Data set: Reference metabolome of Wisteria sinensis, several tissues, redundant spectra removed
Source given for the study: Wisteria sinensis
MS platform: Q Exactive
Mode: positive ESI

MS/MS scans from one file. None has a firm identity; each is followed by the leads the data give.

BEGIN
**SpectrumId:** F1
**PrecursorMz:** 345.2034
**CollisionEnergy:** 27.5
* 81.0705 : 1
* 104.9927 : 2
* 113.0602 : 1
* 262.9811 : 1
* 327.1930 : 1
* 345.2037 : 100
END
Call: Ion formula probably C19H30NaO4+.

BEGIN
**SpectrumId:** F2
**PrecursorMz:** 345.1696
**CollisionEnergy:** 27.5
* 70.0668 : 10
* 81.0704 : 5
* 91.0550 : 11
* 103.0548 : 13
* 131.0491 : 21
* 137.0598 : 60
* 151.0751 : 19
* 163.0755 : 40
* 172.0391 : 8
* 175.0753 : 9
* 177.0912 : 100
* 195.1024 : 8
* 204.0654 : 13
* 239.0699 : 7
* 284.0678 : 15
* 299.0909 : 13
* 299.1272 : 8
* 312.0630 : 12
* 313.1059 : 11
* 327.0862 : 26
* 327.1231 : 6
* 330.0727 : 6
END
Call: Low-mass fragments fit 137.0598 C8H9O2+, 103.0548 C8H7+, 81.0704 C6H9+.

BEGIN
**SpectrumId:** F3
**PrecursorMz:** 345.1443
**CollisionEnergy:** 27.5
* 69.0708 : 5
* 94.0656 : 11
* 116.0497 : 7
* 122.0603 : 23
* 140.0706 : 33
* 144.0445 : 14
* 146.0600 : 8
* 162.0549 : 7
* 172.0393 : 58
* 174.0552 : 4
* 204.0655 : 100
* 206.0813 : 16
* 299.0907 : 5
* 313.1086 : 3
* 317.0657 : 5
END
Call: Ranked ion formulas (unconfirmed): C18H21N2O5+ (score 0.72, explains 81%). Top candidate: [M+H]+ of C18H20N2O5. If C18H21N2O5+: peaks explained: 299.0907 C17H15O5+, 206.0813 C11H12NO3+, 204.0655 C11H10NO3+, 172.0393 C10H6NO2+, 162.0549 C9H8NO2+, 146.0600 C9H8NO+, 144.0445 C9H6NO+, 140.0706 C7H10NO2+, 122.0603 C7H8NO+, 116.0497 C8H6N+, 94.0656 C6H8N+, 69.0708 C5H9+.

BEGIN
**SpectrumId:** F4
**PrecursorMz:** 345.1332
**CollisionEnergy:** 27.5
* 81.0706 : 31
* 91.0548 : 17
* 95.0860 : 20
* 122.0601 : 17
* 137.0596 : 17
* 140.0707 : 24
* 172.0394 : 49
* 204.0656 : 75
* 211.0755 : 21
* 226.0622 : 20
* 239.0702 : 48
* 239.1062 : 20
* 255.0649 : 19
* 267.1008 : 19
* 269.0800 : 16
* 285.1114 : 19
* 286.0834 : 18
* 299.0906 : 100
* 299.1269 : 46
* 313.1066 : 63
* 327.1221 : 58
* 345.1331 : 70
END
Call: C19H21O6+; most likely C19H20O6 as [M+H]+. No structure assigned.
Assigned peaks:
- 345.1331 C19H21O6+ (precursor)
- 327.1221 C19H19O5+ (loss of H2O)
- 313.1066 C18H17O5+ (loss of CH4O)
- 286.0834 C16H14O5+•
- 285.1114 C17H17O4+ (loss of C2H4O2)
- 267.1008 C17H15O3+ (loss of C2H6O3)
- 255.0649 C15H11O4+ (loss of C4H10O2)
- 239.1062 C16H15O2+
- 239.0702 C15H11O3+
- 226.0622 C14H10O3+•
- 211.0755 C14H11O2+
- 137.0596 C8H9O2+
- 95.0860 C7H11+
- 91.0548 C7H7+
- 81.0706 C6H9+
Possible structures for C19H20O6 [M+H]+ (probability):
- COc1cc(-c2oc3c(O)cc(CCCO)c(C)c3c2O)ccc1O: 8%
- COc1cc(-c2cc3cc(CCCO)cc(OC)c3o2)cc(O)c1O (in silico): 5%
- not listed: 87%

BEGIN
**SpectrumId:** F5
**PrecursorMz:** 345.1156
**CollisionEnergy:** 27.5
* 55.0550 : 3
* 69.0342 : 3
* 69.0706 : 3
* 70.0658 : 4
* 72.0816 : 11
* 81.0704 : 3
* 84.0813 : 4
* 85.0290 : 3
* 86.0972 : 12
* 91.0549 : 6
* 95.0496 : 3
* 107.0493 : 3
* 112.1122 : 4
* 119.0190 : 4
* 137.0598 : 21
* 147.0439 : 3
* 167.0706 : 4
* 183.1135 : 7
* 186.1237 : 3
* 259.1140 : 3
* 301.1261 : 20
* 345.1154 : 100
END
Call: Precursor loses CO2 to 301.1261. Low-mass fragments fit 167.0706 C9H11O3+, 137.0598 C8H9O2+, 112.1122 C7H14N+, 107.0493 C7H7O+, 95.0496 C6H7O+, 85.0290 C4H5O2+, 84.0813 C5H10N+, 81.0704 C6H9+. Possible markers: 84.0813 (lysine or pipecolate immonium).

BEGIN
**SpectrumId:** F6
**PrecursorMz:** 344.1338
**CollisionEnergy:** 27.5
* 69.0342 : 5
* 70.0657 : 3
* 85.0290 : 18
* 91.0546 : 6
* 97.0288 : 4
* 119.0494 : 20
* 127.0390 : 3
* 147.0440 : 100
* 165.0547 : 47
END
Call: Tentatively Coumaroyl Hexoside, O=C(C=Cc1ccc(O)cc1)OC1OC(CO)C(O)C(O)C1O or a related isomer (C15H18O8, [M+NH4]+). Class: Cinnamic acids and derivatives.
Assigned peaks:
- 165.0547 C9H9O3+
- 147.0440 C9H7O2+
- 119.0494 C8H7O+
- 91.0546 C7H7+
- 85.0290 C4H5O2+
- 69.0342 C4H5O+
Possible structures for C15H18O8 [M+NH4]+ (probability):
- Coumaroyl Hexoside, O=C(C=Cc1ccc(O)cc1)OC1OC(CO)C(O)C(O)C1O: 54%
- O=C(C=Cc1ccccc1O)OC1OC(CO)C(O)C(O)C1O: 5%
- O=C(C=Cc1ccc(O)cc1)OCC1OC(O)C(O)C(O)C1O: 4%
- O=C(O)C=Cc1ccc(OC2OC(CO)C(O)C(O)C2O)cc1: 4%
- not listed: 33%

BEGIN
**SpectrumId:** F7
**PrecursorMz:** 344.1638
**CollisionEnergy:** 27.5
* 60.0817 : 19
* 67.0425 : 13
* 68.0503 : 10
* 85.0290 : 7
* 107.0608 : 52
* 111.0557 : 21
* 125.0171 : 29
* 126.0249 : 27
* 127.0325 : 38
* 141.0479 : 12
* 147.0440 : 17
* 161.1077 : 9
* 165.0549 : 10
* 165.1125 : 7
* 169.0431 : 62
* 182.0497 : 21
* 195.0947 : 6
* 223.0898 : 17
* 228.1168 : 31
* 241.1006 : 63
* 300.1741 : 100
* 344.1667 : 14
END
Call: Ion formula probably C15H26N3O4S+.
Assigned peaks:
- 344.1667 C15H26N3O4S+ (precursor)
- 300.1741 C14H26N3O2S+ (loss of CO2)
- 241.1006 C11H17N2O2S+
- 228.1168 C10H18N3OS+
- 223.0898 C11H15N2OS+
- 195.0947 C10H15N2S+
- 169.0431 C7H9N2OS+
- 165.1125 C7H17O4+
- 165.0549 C9H9O3+
- 161.1077 C10H13N2+
- 147.0440 C9H7O2+
- 141.0479 C6H9N2S+
- 127.0325 C5H7N2S+
- 126.0249 C5H6N2S+•
- 125.0171 C5H5N2S+
- 111.0557 C5H7N2O+
- 107.0608 C6H7N2+
- 85.0290 C4H5O2+
- 68.0503 C4H6N+
- 60.0817 C3H10N+

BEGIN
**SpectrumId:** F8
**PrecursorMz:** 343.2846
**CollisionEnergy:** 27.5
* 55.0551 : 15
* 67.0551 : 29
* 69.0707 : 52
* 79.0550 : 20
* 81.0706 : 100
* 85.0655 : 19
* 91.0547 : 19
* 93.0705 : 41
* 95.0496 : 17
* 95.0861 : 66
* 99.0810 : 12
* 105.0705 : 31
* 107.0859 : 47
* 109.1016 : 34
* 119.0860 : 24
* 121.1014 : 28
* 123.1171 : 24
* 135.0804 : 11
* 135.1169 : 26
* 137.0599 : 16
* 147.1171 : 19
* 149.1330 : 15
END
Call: C20H39O4+; most likely C20H38O4 as [M+H]+. No structure assigned.
Assigned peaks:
- 149.1330 C11H17+
- 147.1171 C11H15+
- 137.0599 C8H9O2+
- 135.1169 C10H15+
- 135.0804 C9H11O+
- 123.1171 C9H15+
- 121.1014 C9H13+
- 119.0860 C9H11+
- 109.1016 C8H13+
- 107.0859 C8H11+
- 105.0705 C8H9+
- 99.0810 C6H11O+
- 95.0861 C7H11+
- 95.0496 C6H7O+
- 93.0705 C7H9+
- 91.0547 C7H7+
- 85.0655 C5H9O+
- 81.0706 C6H9+
- 79.0550 C6H7+
- 69.0707 C5H9+
- 67.0551 C5H7+
- 55.0551 C4H7+

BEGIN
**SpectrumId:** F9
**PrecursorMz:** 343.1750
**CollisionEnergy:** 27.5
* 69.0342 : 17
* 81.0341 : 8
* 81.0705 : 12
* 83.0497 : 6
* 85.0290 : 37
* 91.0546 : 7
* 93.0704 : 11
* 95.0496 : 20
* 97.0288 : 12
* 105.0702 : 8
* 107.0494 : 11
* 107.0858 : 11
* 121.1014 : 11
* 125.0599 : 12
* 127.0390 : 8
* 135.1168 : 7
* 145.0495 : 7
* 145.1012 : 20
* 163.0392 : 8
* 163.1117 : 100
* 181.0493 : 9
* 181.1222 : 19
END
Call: C17H27O7+; most likely C17H26O7 as [M+H]+. No structure assigned.
Assigned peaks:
- 181.1222 C11H17O2+
- 181.0493 C9H9O4+
- 163.1117 C11H15O+
- 163.0392 C9H7O3+
- 145.1012 C11H13+
- 145.0495 C6H9O4+
- 135.1168 C10H15+
- 127.0390 C6H7O3+
- 125.0599 C7H9O2+
- 121.1014 C9H13+
- 107.0858 C8H11+
- 107.0494 C7H7O+
- 105.0702 C8H9+
- 97.0288 C5H5O2+
- 95.0496 C6H7O+
- 93.0704 C7H9+
- 91.0546 C7H7+
- 85.0290 C4H5O2+
- 83.0497 C5H7O+
- 81.0705 C6H9+
- 81.0341 C5H5O+
- 69.0342 C4H5O+
Possible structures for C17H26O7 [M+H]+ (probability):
- Jasmolone glucoside, CCC=CCC1=C(C)C(OC2OC(CO)C(O)C(O)C2O)CC1=O: 13%
- not listed: 87%

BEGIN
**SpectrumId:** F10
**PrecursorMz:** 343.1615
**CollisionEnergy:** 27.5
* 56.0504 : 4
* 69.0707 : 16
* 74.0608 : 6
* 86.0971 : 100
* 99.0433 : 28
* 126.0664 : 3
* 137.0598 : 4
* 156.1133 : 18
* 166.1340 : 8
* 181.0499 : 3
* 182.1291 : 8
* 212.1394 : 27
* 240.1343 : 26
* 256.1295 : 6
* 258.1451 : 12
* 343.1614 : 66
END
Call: Low-mass fragments fit 166.1340 C9H16N3+, 156.1133 C7H14N3O+.

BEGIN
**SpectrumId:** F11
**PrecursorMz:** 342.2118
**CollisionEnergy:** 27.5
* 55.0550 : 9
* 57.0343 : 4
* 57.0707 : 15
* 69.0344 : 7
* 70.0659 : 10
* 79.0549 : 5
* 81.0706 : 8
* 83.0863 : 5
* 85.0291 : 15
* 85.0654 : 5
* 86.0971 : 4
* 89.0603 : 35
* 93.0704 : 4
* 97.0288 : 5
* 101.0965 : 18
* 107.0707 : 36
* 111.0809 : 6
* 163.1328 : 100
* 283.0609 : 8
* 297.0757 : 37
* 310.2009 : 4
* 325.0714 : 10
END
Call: Tentatively CCCCOCCOCCOC1OC(CO)C(O)C(O)C1O or a related isomer (C14H28O8, [M+NH4]+). Class: Organooxygen compounds.
Assigned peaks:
- 163.1328 C8H19O3+
- 111.0809 C7H11O+
- 107.0707 C4H11O3+
- 101.0965 C6H13O+
- 97.0288 C5H5O2+
- 93.0704 C7H9+
- 89.0603 C4H9O2+
- 85.0654 C5H9O+
- 85.0291 C4H5O2+
- 83.0863 C6H11+
- 81.0706 C6H9+
- 79.0549 C6H7+
- 69.0344 C4H5O+
- 57.0707 C4H9+
- 55.0550 C4H7+
Possible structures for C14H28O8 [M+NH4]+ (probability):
- CCCCOCCOCCOC1OC(CO)C(O)C(O)C1O: 69%
- not listed: 31%

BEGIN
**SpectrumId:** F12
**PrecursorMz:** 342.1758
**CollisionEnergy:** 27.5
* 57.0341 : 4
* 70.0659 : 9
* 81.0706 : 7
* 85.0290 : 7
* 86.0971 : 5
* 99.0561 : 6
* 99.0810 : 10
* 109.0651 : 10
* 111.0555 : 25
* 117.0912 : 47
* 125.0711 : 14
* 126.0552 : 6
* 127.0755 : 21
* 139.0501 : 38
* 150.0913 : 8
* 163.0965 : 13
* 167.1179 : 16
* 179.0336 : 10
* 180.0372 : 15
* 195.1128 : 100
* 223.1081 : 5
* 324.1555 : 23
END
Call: Low-mass fragments fit 167.1179 C9H15N2O+, 163.0965 C7H15O4+, 139.0501 C6H7N2O2+, 127.0755 C7H11O2+, 126.0552 C6H8NO2+, 125.0711 C6H9N2O+, 117.0912 C6H13O2+, 111.0555 C5H7N2O+, 109.0651 C7H9O+, 99.0810 C6H11O+, 85.0290 C4H5O2+.

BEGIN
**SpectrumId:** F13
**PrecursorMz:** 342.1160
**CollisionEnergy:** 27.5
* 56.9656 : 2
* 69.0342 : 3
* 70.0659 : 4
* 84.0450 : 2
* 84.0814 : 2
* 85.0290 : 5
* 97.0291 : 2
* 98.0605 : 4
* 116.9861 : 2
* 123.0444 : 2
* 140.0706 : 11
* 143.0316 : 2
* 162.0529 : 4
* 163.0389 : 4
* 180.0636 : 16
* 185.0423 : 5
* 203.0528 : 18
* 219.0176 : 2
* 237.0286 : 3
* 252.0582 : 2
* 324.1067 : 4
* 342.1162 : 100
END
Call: C13H21NNaO8+; most likely C13H21NO8 as [M+Na]+. No structure assigned.
Assigned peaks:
- 342.1162 C13H21NNaO8+ (precursor)
- 324.1067 C13H19NNaO7+ (loss of H2O)
- 203.0528 C6H12NaO6+
- 185.0423 C6H10NaO5+
- 180.0636 C7H11NNaO3+
- 163.0389 C9H7O3+
- 162.0529 C7H9NNaO2+
- 143.0316 C4H8NaO4+
- 140.0706 C7H10NO2+
- 123.0444 C7H7O2+
- 98.0605 C5H8NO+
- 97.0291 C5H5O2+
- 85.0290 C4H5O2+
- 84.0814 C5H10N+
- 84.0450 C4H6NO+
- 70.0659 C4H8N+
- 69.0342 C4H5O+

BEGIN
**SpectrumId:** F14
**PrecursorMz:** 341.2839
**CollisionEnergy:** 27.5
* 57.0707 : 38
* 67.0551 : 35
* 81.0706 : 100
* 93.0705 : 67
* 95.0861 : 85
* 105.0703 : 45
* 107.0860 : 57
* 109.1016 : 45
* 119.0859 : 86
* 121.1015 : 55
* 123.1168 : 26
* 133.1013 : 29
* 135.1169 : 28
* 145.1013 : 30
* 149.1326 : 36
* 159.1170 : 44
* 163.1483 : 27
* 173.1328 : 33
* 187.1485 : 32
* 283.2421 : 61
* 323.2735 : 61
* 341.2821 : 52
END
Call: Precursor loses H2O to 323.2735. Low-mass fragments fit 173.1328 C13H17+, 163.1483 C12H19+, 159.1170 C12H15+, 149.1326 C11H17+, 145.1013 C11H13+, 135.1169 C10H15+, 133.1013 C10H13+, 123.1168 C9H15+, 121.1015 C9H13+, 119.0859 C9H11+, 109.1016 C8H13+, 107.0860 C8H11+, 105.0703 C8H9+, 95.0861 C7H11+, 93.0705 C7H9+.

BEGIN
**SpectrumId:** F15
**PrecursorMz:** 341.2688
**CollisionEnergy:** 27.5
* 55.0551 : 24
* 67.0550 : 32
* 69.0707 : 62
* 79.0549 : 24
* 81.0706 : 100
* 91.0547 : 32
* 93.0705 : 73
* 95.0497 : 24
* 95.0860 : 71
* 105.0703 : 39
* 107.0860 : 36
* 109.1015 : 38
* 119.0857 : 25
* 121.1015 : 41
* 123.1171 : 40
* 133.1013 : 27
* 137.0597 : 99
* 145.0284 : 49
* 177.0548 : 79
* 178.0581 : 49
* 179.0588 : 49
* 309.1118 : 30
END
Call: C20H37O4+; most likely C20H36O4 as [M+H]+. No structure assigned.
Assigned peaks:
- 137.0597 C8H9O2+
- 133.1013 C10H13+
- 123.1171 C9H15+
- 121.1015 C9H13+
- 119.0857 C9H11+
- 109.1015 C8H13+
- 107.0860 C8H11+
- 105.0703 C8H9+
- 95.0860 C7H11+
- 95.0497 C6H7O+
- 93.0705 C7H9+
- 91.0547 C7H7+
- 81.0706 C6H9+
- 79.0549 C6H7+
- 69.0707 C5H9+
- 67.0550 C5H7+
- 55.0551 C4H7+

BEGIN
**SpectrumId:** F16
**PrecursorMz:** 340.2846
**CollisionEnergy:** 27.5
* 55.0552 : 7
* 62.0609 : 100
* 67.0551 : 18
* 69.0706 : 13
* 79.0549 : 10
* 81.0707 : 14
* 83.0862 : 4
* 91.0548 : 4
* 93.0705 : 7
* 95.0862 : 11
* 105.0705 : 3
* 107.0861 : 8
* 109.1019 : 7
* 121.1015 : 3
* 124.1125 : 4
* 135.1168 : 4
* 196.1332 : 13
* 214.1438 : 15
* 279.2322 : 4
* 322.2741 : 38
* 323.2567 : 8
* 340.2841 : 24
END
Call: A weak lead: NAE 18:2;O, C20H37NO3, [M+H]+.
Assigned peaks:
- 340.2841 C20H38NO3+ (precursor)
- 322.2741 C20H36NO2+ (loss of H2O)
- 279.2322 C18H31O2+ (loss of C2H7NO)
- 214.1438 C11H20NO3+
- 196.1332 C11H18NO2+
- 135.1168 C10H15+
- 109.1019 C8H13+
- 107.0861 C8H11+
- 95.0862 C7H11+
- 93.0705 C7H9+
- 83.0862 C6H11+
- 81.0707 C6H9+
- 79.0549 C6H7+
- 69.0706 C5H9+
- 67.0551 C5H7+
- 62.0609 C2H8NO+
- 55.0552 C4H7+

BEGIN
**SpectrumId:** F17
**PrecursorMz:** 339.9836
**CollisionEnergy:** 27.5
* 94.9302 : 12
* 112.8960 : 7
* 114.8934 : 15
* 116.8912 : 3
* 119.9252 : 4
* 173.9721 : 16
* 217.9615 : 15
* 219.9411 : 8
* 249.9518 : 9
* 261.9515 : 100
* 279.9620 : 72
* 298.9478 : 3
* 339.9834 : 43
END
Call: Reads as inorganic or metal-containing ion.

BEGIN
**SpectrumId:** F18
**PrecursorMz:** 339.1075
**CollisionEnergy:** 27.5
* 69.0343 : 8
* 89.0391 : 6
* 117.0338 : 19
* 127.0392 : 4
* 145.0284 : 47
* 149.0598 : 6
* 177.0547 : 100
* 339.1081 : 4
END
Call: Tentatively HY-N2723, COc1cc(C=CC(=O)OCC2OC(O)C(O)C(O)C2O)ccc1O or a related isomer (C16H20O9, [M+H-H2O]+). Class: Cinnamic acids and derivatives.
Assigned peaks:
- 339.1081 C16H19O8+ (precursor)
- 177.0547 C10H9O3+
- 149.0598 C9H9O2+
- 145.0284 C9H5O2+
- 117.0338 C8H5O+
- 89.0391 C7H5+
- 69.0343 C4H5O+
Possible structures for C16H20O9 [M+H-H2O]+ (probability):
- HY-N2723, COc1cc(C=CC(=O)OCC2OC(O)C(O)C(O)C2O)ccc1O: 19%
- Feruloyl Hexoside, COc1cc(C=CC(=O)OC2OC(CO)C(O)C(O)C2O)ccc1O: 14%
- not listed: 67%

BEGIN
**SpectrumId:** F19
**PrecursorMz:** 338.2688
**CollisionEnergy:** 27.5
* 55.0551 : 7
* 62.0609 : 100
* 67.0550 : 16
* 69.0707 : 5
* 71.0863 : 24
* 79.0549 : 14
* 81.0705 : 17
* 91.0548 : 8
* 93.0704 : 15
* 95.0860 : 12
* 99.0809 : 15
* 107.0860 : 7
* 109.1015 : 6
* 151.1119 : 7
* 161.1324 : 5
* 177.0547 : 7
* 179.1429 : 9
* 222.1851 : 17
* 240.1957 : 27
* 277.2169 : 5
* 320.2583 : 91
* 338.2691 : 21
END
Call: Probably NAE 18:3;O, C20H35NO3, as [M+H]+.
Assigned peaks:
- 338.2691 C20H36NO3+ (precursor)
- 320.2583 C20H34NO2+ (loss of H2O)
- 277.2169 C18H29O2+ (loss of C2H7NO)
- 240.1957 C14H26NO2+ (loss of C6H10O)
- 222.1851 C14H24NO+
- 179.1429 C12H19O+
- 161.1324 C12H17+
- 151.1119 C10H15O+
- 109.1015 C8H13+
- 107.0860 C8H11+
- 99.0809 C6H11O+
- 95.0860 C7H11+
- 93.0704 C7H9+
- 91.0548 C7H7+
- 81.0705 C6H9+
- 79.0549 C6H7+
- 71.0863 C5H11+
- 69.0707 C5H9+
- 67.0550 C5H7+
- 62.0609 C2H8NO+
- 55.0551 C4H7+

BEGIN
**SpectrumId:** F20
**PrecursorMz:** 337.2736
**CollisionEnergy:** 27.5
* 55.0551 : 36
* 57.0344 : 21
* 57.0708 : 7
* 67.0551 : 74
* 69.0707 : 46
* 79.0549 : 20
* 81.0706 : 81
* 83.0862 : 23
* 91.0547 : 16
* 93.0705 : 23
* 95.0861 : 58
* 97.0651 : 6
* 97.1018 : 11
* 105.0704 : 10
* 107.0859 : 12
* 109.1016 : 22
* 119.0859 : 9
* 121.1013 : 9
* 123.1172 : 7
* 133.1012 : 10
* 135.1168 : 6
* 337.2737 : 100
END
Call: Probably MG 18:2, C21H38O4, as [M+H-H2O]+.
Assigned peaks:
- 337.2737 C21H37O3+ (precursor)
- 135.1168 C10H15+
- 133.1012 C10H13+
- 123.1172 C9H15+
- 121.1013 C9H13+
- 119.0859 C9H11+
- 109.1016 C8H13+
- 107.0859 C8H11+
- 105.0704 C8H9+
- 97.1018 C7H13+
- 97.0651 C6H9O+
- 95.0861 C7H11+
- 93.0705 C7H9+
- 91.0547 C7H7+
- 83.0862 C6H11+
- 81.0706 C6H9+
- 79.0549 C6H7+
- 69.0707 C5H9+
- 67.0551 C5H7+
- 57.0708 C4H9+
- 57.0344 C3H5O+
- 55.0551 C4H7+

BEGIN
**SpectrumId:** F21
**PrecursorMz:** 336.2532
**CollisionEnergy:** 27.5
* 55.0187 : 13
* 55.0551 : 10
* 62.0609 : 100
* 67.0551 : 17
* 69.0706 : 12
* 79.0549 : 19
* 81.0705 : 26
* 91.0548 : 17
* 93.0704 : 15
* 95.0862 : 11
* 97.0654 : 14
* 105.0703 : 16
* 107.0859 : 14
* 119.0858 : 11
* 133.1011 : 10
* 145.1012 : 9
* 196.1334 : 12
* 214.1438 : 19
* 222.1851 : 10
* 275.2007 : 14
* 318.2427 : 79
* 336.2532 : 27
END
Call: A weak lead: NAE 18:4;O, C20H33NO3, [M+H]+.
Assigned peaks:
- 336.2532 C20H34NO3+ (precursor)
- 318.2427 C20H32NO2+ (loss of H2O)
- 275.2007 C18H27O2+ (loss of C2H7NO)
- 222.1851 C14H24NO+
- 214.1438 C11H20NO3+
- 196.1334 C11H18NO2+
- 145.1012 C11H13+
- 133.1011 C10H13+
- 119.0858 C9H11+
- 107.0859 C8H11+
- 105.0703 C8H9+
- 97.0654 C6H9O+
- 95.0862 C7H11+
- 93.0704 C7H9+
- 91.0548 C7H7+
- 81.0705 C6H9+
- 79.0549 C6H7+
- 69.0706 C5H9+
- 67.0551 C5H7+
- 62.0609 C2H8NO+
- 55.0551 C4H7+
- 55.0187 C3H3O+

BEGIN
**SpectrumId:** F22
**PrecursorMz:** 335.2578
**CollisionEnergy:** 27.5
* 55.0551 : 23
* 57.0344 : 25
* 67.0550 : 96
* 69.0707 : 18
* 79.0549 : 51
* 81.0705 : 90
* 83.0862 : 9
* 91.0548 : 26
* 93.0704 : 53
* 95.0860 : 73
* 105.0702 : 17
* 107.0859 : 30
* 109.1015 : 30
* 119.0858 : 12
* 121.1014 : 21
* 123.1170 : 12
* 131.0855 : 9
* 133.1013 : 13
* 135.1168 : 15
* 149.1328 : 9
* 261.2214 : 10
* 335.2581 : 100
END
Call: A weak lead: MG 18:3, C21H36O4, [M+H-H2O]+.
Assigned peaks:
- 335.2581 C21H35O3+ (precursor)
- 261.2214 C18H29O+ (loss of C3H6O2)
- 149.1328 C11H17+
- 135.1168 C10H15+
- 133.1013 C10H13+
- 131.0855 C10H11+
- 123.1170 C9H15+
- 121.1014 C9H13+
- 119.0858 C9H11+
- 109.1015 C8H13+
- 107.0859 C8H11+
- 105.0702 C8H9+
- 95.0860 C7H11+
- 93.0704 C7H9+
- 91.0548 C7H7+
- 83.0862 C6H11+
- 81.0705 C6H9+
- 79.0549 C6H7+
- 69.0707 C5H9+
- 67.0550 C5H7+
- 57.0344 C3H5O+
- 55.0551 C4H7+
